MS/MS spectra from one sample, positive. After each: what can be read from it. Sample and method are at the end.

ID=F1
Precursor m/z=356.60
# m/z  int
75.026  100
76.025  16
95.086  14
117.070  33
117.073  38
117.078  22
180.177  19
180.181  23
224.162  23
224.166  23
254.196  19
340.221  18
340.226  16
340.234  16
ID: Low-mass fragments fit 117.070 C9H9+. No confident formula. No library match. Observed at 8.6 min.

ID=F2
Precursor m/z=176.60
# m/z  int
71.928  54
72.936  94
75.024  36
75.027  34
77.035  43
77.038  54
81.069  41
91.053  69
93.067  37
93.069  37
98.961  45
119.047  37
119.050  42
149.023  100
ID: No confident formula. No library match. Observed at 8.6 min.

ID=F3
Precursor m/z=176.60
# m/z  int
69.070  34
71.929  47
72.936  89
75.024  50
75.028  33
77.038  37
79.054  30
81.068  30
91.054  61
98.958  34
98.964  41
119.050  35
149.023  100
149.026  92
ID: No confident formula. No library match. Observed at 8.6 min.

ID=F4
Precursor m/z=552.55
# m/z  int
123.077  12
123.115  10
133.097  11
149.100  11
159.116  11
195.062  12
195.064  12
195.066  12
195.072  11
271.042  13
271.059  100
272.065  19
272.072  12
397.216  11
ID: Low-mass fragments fit 133.097 C5H13N2O2+. No confident formula. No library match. Observed at 8.6 min.

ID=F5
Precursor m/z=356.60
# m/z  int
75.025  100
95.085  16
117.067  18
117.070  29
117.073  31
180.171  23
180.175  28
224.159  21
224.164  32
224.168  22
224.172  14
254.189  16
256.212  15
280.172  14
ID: Low-mass fragments fit 117.070 C9H9+. No confident formula. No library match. Observed at 8.6 min.

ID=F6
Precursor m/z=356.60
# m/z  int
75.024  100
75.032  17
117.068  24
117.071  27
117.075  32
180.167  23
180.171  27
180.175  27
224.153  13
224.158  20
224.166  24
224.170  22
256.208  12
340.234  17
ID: No confident formula. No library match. Observed at 8.6 min.

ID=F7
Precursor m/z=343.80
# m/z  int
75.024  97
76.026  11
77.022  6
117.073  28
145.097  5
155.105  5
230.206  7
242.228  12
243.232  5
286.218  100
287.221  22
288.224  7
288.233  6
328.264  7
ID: No confident formula. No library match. Observed at 8.6 min.

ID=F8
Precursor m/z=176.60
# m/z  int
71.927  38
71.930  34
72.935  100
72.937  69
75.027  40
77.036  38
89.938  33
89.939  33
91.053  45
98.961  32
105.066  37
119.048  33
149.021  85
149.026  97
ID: No confident formula. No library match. Observed at 8.6 min.

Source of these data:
Study organism: Water
Preparation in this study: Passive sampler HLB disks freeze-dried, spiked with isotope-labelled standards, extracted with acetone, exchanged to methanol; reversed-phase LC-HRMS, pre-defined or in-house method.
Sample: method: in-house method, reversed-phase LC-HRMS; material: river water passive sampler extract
Tags: Network
